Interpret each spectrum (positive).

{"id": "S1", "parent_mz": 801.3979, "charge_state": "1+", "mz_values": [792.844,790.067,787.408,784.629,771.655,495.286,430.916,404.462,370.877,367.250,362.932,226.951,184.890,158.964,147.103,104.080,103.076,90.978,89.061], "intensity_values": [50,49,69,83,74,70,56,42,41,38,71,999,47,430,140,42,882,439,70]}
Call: Small ions: 147.103 C7H15O3+, 89.061 C4H9O2+. Eluted at 651 s.

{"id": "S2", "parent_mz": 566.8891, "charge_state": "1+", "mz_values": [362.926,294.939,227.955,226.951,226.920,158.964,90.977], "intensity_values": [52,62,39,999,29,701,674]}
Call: Likely inorganic or metal-containing ion. Eluted at 651 s.

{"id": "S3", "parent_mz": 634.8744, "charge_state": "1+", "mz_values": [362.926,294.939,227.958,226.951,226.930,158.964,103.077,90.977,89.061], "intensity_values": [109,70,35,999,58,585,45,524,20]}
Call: Likely inorganic or metal-containing ion. Eluted at 652 s.

{"id": "S4", "parent_mz": 230.1398, "charge_state": "1+", "mz_values": [230.140,213.116,212.239,190.112,190.099,189.113,188.108,188.095,187.100,184.889,172.089,167.008,165.009,161.083,151.099,149.084,149.072,148.087,147.068,134.072,124.087,122.072,112.088,110.073,109.077,107.061,83.061,82.066], "intensity_values": [999,10,7,10,23,86,19,23,20,31,29,9,10,8,7,30,27,132,18,7,53,7,7,28,9,19,7,16], "ann": ["C12H16N5+ (precursor)","","","","","C10H13N4+ loss of C2H3N","","C9H10N5+ loss of C3H6","C10H11N4+ loss of C2H5N","","","","","C8H9N4+ loss of C4H7N","C7H11N4+ loss of C5H5N","C7H9N4+ loss of C5H7N","","C8H10N3+ loss of C4H6N2","","C7H8N3+ loss of C5H8N2","C6H10N3+","C6H8N3+","C5H10N3+","C5H8N3+","C6H9N2+","C6H7N2+","C4H7N2+","C5H8N+"]}
Call: Ion formula probably C12H16N5+. Eluted at 652 s.

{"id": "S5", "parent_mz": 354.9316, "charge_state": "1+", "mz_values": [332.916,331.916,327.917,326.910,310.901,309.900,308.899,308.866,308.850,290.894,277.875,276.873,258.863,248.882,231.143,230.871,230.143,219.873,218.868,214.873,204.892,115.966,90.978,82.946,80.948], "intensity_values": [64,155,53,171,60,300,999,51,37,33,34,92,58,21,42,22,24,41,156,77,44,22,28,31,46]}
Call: Likely inorganic or metal-containing ion. Eluted at 653 s.

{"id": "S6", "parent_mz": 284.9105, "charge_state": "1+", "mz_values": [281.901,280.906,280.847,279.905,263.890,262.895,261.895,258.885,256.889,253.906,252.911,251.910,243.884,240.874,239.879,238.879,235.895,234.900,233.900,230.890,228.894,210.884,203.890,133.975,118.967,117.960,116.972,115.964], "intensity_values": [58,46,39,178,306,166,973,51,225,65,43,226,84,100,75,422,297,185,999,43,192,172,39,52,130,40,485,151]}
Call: Likely inorganic or metal-containing ion. Eluted at 655 s.

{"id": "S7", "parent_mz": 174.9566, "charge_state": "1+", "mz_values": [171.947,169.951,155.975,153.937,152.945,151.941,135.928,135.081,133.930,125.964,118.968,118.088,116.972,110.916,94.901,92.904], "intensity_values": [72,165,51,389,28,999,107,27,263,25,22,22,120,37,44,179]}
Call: Likely inorganic or metal-containing ion. Eluted at 655 s.

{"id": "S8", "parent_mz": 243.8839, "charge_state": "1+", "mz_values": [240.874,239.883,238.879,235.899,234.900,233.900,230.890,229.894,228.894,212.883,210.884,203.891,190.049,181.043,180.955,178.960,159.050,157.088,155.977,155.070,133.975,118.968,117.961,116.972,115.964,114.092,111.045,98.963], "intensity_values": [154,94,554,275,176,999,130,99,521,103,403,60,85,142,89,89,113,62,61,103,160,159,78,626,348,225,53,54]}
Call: Likely inorganic or metal-containing ion. Eluted at 656 s.

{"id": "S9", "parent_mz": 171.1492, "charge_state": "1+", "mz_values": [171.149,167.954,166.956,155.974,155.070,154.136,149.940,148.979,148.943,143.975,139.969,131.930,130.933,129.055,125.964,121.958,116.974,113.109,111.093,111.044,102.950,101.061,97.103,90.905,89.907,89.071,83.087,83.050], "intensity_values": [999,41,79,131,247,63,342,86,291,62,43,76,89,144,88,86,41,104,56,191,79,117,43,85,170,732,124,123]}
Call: Ion C9H19N2O+, likely [M+H]+ of C9H18N2O; structure open. Eluted at 656 s.

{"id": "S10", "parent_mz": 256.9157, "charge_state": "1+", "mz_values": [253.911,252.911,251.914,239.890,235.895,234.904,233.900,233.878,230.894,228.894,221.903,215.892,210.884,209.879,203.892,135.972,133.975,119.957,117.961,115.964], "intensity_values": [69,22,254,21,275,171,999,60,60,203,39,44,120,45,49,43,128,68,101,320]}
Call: Likely inorganic or metal-containing ion. Eluted at 656 s.

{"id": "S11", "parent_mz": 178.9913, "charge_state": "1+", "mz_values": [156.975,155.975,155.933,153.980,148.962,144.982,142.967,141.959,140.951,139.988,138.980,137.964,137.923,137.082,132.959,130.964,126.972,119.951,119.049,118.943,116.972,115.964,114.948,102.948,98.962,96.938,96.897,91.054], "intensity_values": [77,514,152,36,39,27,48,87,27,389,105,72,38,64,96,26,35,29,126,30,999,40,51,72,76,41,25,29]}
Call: Likely inorganic or metal-containing ion. Eluted at 656 s.

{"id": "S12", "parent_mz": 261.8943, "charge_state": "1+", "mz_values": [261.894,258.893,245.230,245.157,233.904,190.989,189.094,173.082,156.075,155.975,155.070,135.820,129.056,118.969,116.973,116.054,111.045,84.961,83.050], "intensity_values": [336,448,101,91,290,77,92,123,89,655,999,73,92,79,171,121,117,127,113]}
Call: Likely inorganic or metal-containing ion. A better scan would help confirm this. Eluted at 657 s.

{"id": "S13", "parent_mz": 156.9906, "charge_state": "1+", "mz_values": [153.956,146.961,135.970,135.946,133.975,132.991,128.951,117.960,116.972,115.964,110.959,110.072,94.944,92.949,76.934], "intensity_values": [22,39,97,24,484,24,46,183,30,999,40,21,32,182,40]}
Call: Likely inorganic or metal-containing ion. Eluted at 657 s.

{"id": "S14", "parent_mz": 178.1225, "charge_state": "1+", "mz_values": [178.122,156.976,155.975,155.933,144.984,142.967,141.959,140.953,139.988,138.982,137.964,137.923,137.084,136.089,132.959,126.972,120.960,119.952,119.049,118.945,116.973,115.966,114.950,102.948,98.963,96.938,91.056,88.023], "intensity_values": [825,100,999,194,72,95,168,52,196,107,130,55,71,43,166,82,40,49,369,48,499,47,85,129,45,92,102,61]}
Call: Likely inorganic or metal-containing ion. Eluted at 657 s.

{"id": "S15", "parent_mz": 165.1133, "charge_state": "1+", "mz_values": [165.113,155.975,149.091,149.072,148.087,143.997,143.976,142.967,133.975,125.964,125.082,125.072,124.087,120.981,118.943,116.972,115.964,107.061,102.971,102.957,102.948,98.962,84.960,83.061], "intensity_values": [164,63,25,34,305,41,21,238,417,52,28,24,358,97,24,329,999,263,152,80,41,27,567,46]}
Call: The ion is C8H13N4+. A better scan would help confirm this. Much of the strong signal is not assigned to this ion. Eluted at 658 s.

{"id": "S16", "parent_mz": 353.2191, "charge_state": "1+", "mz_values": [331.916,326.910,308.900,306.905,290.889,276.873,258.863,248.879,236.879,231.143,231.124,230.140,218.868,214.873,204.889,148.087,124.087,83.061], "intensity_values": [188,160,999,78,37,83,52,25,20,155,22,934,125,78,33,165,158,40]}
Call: Reads as magnesium adduct ion (MgC13H35N3O4S+). Eluted at 658 s.

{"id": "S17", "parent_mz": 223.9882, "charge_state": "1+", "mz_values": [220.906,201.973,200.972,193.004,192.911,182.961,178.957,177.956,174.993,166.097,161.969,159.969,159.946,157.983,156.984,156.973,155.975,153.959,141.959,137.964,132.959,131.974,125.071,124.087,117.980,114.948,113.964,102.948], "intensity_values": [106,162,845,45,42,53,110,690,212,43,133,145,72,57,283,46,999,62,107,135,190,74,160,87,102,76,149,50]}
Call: Likely inorganic or metal-containing ion. Eluted at 660 s.

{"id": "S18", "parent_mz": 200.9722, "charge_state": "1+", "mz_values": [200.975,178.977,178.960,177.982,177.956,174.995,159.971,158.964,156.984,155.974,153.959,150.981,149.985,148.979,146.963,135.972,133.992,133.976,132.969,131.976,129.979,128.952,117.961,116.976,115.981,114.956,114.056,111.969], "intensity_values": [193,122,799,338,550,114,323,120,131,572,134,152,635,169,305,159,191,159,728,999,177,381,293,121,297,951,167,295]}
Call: Likely inorganic or metal-containing ion. Eluted at 660 s.

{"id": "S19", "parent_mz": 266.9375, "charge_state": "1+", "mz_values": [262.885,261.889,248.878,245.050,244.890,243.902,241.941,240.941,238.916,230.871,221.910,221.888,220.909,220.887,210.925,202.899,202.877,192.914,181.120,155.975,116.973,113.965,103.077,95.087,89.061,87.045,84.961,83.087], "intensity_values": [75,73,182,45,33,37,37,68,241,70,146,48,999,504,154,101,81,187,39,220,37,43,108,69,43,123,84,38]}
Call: Likely inorganic or metal-containing ion. A better scan would help confirm this. Eluted at 660 s.

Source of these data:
Species: Homo sapiens
Instrument: Q Exactive
Study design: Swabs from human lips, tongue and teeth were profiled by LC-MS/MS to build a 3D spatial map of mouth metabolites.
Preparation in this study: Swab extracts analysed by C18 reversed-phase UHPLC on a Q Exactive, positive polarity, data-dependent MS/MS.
Method: C18 RP-UHPLC, Q Exactive, positive mode
Material: mouth swab
Data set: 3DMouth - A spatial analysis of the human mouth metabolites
